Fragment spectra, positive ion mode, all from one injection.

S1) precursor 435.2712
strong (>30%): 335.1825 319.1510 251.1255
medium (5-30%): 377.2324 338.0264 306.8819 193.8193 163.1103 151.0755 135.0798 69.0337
Fragments with one fitting formula: 151.0755 C9H11O2+, 69.0337 C4H5O+. It comes off at 4.3 min.

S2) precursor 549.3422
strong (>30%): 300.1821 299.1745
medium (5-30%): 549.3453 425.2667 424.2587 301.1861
Ion C32H45N4O4+, likely [M+H]+ of C32H44N4O4; structure open. Likely class: Tetrapyrroles and derivatives. This scan alone may not settle the call. It comes off at 4.3 min.
Fragment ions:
  299.1745 = C18H23N2O2+
  300.1821 = C18H24N2O2+•
  424.2587 = C25H34N3O3+ (C7H11NO lost)
  549.3453 = C32H45N4O4+ (precursor)

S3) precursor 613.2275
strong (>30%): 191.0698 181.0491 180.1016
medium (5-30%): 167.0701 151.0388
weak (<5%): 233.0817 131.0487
Ion formula probably C32H37O12+. Likely class: Furanoid lignans. It comes off at 4.3 min.
Fragment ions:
  151.0388 = C8H7O3+
  167.0701 = C9H11O3+
  181.0491 = C9H9O4+
  191.0698 = C11H11O3+

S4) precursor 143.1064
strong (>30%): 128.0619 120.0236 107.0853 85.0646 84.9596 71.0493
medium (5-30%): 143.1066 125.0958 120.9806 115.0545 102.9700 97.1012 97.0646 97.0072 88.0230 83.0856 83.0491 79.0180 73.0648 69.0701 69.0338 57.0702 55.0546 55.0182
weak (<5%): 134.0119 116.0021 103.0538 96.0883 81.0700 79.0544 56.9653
The ion is C8H15O2+. It comes off at 4.3 min.
Fragment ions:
  55.0182 = C3H3O+ (C5H12O lost)
  55.0546 = C4H7+ (C4H8O2 lost)
  57.0702 = C4H9+ (C4H6O2 lost)
  69.0338 = C4H5O+ (C4H10O lost)
  69.0701 = C5H9+ (C3H6O2 lost)
  71.0493 = C4H7O+ (C4H8O lost)
  73.0648 = C4H9O+ (C4H6O lost)
  79.0544 = C6H7+ (C2H8O2 lost)
  81.0700 = C6H9+ (C2H6O2 lost)
  83.0491 = C5H7O+ (C3H8O lost)
  83.0856 = C6H11+ (C2H4O2 lost)
  85.0646 = C5H9O+ (C3H6O lost)
  97.0646 = C6H9O+ (C2H6O lost)
  97.1012 = C7H13+ (CH2O2 lost)
  107.0853 = C8H11+ (2 H2O lost)
  125.0958 = C8H13O+ (H2O lost)
  143.1066 = C8H15O2+ (precursor)

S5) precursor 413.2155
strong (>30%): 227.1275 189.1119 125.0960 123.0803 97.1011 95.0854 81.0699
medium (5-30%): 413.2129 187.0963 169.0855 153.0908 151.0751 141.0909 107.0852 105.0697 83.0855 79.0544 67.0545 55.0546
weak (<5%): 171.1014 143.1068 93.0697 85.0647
Ion formula probably C21H33O8+. This ion alone may not settle the call. It comes off at 4.3 min.
Fragment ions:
  55.0546 = C4H7+
  67.0545 = C5H7+
  79.0544 = C6H7+
  81.0699 = C6H9+
  83.0855 = C6H11+
  95.0854 = C7H11+
  97.1011 = C7H13+
  105.0697 = C8H9+
  107.0852 = C8H11+
  123.0803 = C8H11O+
  125.0960 = C8H13O+
  141.0909 = C8H13O2+
  151.0751 = C9H11O2+
  153.0908 = C9H13O2+
  169.0855 = C9H13O3+
  187.0963 = C9H15O4+
  189.1119 = C9H17O4+
  227.1275 = C12H19O4+ (C9H14O4 lost)
  413.2129 = C21H33O8+ (precursor)

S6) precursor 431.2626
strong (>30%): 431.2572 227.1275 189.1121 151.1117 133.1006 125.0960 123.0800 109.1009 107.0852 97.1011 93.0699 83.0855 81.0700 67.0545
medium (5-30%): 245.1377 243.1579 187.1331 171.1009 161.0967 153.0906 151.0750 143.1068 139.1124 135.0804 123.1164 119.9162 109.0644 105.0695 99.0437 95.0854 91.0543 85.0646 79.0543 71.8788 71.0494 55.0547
Ion formula probably C22H39O8+. It comes off at 4.3 min.
Fragment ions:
  55.0547 = C4H7+
  67.0545 = C5H7+
  71.0494 = C4H7O+
  79.0543 = C6H7+
  81.0700 = C6H9+
  83.0855 = C6H11+
  85.0646 = C5H9O+
  91.0543 = C7H7+
  93.0699 = C7H9+
  95.0854 = C7H11+
  97.1011 = C7H13+
  99.0437 = C5H7O2+
  105.0695 = C8H9+
  107.0852 = C8H11+
  109.0644 = C7H9O+
  109.1009 = C8H13+
  123.0800 = C8H11O+
  123.1164 = C9H15+
  125.0960 = C8H13O+
  133.1006 = C10H13+
  135.0804 = C9H11O+
  139.1124 = C9H15O+
  143.1068 = C8H15O2+
  151.0750 = C9H11O2+
  151.1117 = C10H15O+
  153.0906 = C9H13O2+
  161.0967 = C11H13O+
  171.1009 = C9H15O3+
  187.1331 = C10H19O3+
  189.1121 = C9H17O4+
  227.1275 = C12H19O4+
  243.1579 = C13H23O4+ (C9H16O4 lost)
  245.1377 = C12H21O5+ (C10H18O3 lost)

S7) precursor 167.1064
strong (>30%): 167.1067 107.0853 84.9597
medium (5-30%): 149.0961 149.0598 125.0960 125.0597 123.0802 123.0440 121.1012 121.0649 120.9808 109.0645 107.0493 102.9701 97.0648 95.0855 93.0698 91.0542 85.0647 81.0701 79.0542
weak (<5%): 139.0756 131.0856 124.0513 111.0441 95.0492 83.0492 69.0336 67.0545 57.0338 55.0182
Ion C10H15O2+, likely [M+H]+ of C10H14O2; structure open. It comes off at 4.3 min.
Fragment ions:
  67.0545 = C5H7+ (C5H8O2 lost)
  79.0542 = C6H7+ (C4H8O2 lost)
  81.0701 = C6H9+ (C4H6O2 lost)
  85.0647 = C5H9O+ (C5H6O lost)
  91.0542 = C7H7+ (C3H8O2 lost)
  93.0698 = C7H9+ (C3H6O2 lost)
  95.0492 = C6H7O+ (C4H8O lost)
  95.0855 = C7H11+ (C3H4O2 lost)
  97.0648 = C6H9O+ (C4H6O lost)
  107.0493 = C7H7O+ (C3H8O lost)
  107.0853 = C8H11+ (C2H4O2 lost)
  109.0645 = C7H9O+ (C3H6O lost)
  121.0649 = C8H9O+ (C2H6O lost)
  121.1012 = C9H13+ (CH2O2 lost)
  123.0440 = C7H7O2+ (C3H8 lost)
  123.0802 = C8H11O+ (C2H4O lost)
  125.0597 = C7H9O2+ (C3H6 lost)
  125.0960 = C8H13O+ (C2H2O lost)
  139.0756 = C8H11O2+ (C2H4 lost)
  149.0961 = C10H13O+ (H2O lost)
  167.1067 = C10H15O2+ (precursor)

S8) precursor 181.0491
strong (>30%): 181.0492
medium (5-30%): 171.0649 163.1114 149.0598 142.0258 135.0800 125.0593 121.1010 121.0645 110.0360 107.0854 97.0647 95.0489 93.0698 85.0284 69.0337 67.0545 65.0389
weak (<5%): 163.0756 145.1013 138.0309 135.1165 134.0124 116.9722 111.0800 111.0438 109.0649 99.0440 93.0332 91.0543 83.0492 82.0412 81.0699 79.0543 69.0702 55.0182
The ion is C9H9O4+. It comes off at 4.3 min.
Fragment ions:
  55.0182 = C3H3O+ (C6H6O3 lost)
  65.0389 = C5H5+ (C4H4O4 lost)
  67.0545 = C5H7+ (C4H2O4 lost)
  69.0337 = C4H5O+ (C5H4O3 lost)
  79.0543 = C6H7+ (C3H2O4 lost)
  81.0699 = C6H9+ (C3O4 lost)
  83.0492 = C5H7O+ (C4H2O3 lost)
  85.0284 = C4H5O2+ (C5H4O2 lost)
  91.0543 = C7H7+ (C2H2O4 lost)
  93.0332 = C6H5O+ (C3H4O3 lost)
  93.0698 = C7H9+ (C2O4 lost)
  95.0489 = C6H7O+ (C3H2O3 lost)
  97.0647 = C6H9O+ (C3O3 lost)
  99.0440 = C5H7O2+ (C4H2O2 lost)
  109.0649 = C7H9O+ (C2O3 lost)
  110.0360 = C6H6O2+•
  111.0438 = C6H7O2+ (C3H2O2 lost)
  125.0593 = C7H9O2+ (C2O2 lost)
  138.0309 = C7H6O3+•
  142.0258 = C6H6O4+•
  181.0492 = C9H9O4+ (precursor)

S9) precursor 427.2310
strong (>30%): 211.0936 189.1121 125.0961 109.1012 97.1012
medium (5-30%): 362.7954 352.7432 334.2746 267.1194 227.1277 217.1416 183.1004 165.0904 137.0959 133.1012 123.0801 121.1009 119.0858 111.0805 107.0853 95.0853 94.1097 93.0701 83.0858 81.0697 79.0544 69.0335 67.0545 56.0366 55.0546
Ion formula probably C20H36NaO8+. This scan alone may not settle the call. It comes off at 4.3 min.
Fragment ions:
  55.0546 = C4H7+
  67.0545 = C5H7+
  69.0335 = C4H5O+
  79.0544 = C6H7+
  81.0697 = C6H9+
  83.0858 = C6H11+
  93.0701 = C7H9+
  95.0853 = C7H11+
  97.1012 = C7H13+
  107.0853 = C8H11+
  109.1012 = C8H13+
  111.0805 = C7H11O+
  119.0858 = C9H11+
  121.1009 = C9H13+
  123.0801 = C8H11O+
  125.0961 = C8H13O+
  133.1012 = C10H13+
  137.0959 = C9H13O+
  165.0904 = C10H13O2+
  183.1004 = C10H15O3+
  189.1121 = C9H17O4+
  211.0936 = C9H16NaO4+
  227.1277 = C12H19O4+
  267.1194 = C12H20NaO5+ (C8H16O3 lost)

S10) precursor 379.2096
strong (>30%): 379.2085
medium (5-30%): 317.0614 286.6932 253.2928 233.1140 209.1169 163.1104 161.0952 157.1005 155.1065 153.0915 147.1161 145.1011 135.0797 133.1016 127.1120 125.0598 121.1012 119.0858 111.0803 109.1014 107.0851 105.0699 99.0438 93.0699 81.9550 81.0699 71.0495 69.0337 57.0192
Fragments with one fitting formula: 157.1005 C12H13+, 155.1065 C9H15O2+, 145.1011 C11H13+, 133.1016 C10H13+, 127.1120 C8H15O+, 125.0598 C7H9O2+, 121.1012 C9H13+, 119.0858 C9H11+, 111.0803 C7H11O+, 109.1014 C8H13+, 107.0851 C8H11+, 105.0699 C8H9+, 99.0438 C5H7O2+, 93.0699 C7H9+, 81.0699 C6H9+, 71.0495 C4H7O+, 69.0337 C4H5O+. It comes off at 4.4 min.

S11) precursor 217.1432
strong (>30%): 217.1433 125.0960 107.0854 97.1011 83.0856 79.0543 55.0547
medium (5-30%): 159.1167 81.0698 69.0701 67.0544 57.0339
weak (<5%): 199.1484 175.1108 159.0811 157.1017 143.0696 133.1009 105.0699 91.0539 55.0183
A weak lead: MG 8:0;O, C11H22O5, [M+H-H2O]+. It comes off at 4.4 min.
Fragment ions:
  55.0547 = C4H7+ (C7H14O4 lost)
  57.0339 = C3H5O+ (C8H16O3 lost)
  67.0544 = C5H7+ (C6H14O4 lost)
  69.0701 = C5H9+ (C6H12O4 lost)
  79.0543 = C6H7+ (C5H14O4 lost)
  81.0698 = C6H9+ (C5H12O4 lost)
  83.0856 = C6H11+ (C5H10O4 lost)
  97.1011 = C7H13+ (C4H8O4 lost)
  107.0854 = C8H11+ (C3H10O4 lost)
  125.0960 = C8H13O+ (C3H8O3 lost)
  133.1009 = C10H13+ (CH8O4 lost)
  217.1433 = C11H21O4+ (precursor)

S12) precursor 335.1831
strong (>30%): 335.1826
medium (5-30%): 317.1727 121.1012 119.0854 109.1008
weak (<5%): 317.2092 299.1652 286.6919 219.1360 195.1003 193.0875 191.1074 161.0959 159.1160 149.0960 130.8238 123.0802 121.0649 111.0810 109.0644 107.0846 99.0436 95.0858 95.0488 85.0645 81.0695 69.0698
Losses from the precursor: H2O to 317.1727. Fragments with one fitting formula: 149.0960 C10H13O+, 123.0802 C8H11O+, 121.1012 C9H13+, 121.0649 C8H9O+, 119.0854 C9H11+, 109.1008 C8H13+, 109.0644 C7H9O+, 99.0436 C5H7O2+, 95.0858 C7H11+, 95.0488 C6H7O+, 85.0645 C5H9O+, 81.0695 C6H9+, 69.0698 C5H9+. It comes off at 4.4 min.

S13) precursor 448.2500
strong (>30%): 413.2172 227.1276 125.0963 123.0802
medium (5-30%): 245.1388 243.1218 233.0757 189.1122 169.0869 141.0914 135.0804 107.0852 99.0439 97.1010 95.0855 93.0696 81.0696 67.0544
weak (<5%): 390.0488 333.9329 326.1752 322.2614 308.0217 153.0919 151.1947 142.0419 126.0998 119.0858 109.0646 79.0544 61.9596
Fragments with one fitting formula: 135.0804 C9H11O+, 125.0963 C8H13O+, 123.0802 C8H11O+, 107.0852 C8H11+, 99.0439 C5H7O2+, 97.1010 C7H13+, 95.0855 C7H11+, 93.0696 C7H9+, 81.0696 C6H9+, 67.0544 C5H7+. It comes off at 4.4 min.

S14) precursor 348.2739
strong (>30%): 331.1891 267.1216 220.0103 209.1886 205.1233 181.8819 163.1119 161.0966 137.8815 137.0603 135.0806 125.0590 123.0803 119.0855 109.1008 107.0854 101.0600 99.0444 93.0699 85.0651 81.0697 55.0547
Ion formula probably C18H38NO5+. This scan alone may not settle the call. It comes off at 4.4 min.
Fragment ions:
  55.0547 = C4H7+
  81.0697 = C6H9+
  85.0651 = C5H9O+
  93.0699 = C7H9+
  99.0444 = C5H7O2+
  101.0600 = C5H9O2+
  107.0854 = C8H11+
  109.1008 = C8H13+
  119.0855 = C9H11+
  123.0803 = C8H11O+
  125.0590 = C7H9O2+
  135.0806 = C9H11O+
  137.0603 = C8H9O2+
  161.0966 = C11H13O+ (C7H25NO4 lost)
  163.1119 = C11H15O+ (C7H23NO4 lost)

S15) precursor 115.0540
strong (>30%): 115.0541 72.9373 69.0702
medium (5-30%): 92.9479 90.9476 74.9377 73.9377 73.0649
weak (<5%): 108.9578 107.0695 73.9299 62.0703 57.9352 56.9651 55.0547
Ion formula probably C9H7+. This ion alone may not settle the call. Much of the strong signal is not assigned to this ion. It comes off at 4.4 min.

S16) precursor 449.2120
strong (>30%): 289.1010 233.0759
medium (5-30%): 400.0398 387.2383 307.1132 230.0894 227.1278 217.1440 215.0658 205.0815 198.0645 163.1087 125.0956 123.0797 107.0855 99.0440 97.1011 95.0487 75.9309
Fragments with one fitting formula: 125.0956 C8H13O+, 107.0855 C8H11+, 99.0440 C5H7O2+, 97.1011 C7H13+, 95.0487 C6H7O+. It comes off at 4.4 min.

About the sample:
Source: Homo sapiens
MS platform: Q Exactive
Preparation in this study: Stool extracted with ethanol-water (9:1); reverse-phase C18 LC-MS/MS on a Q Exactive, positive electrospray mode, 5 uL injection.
Sample: extract: ethanol-water (9:1); treatment: baseline (normal sleep); method: C18 reverse phase, positive mode, Q Exactive; material: stool; time: visit 1
Title: ONR Primary - Stool
Keywords: metabolomics, GNPS, Humans, Sleep
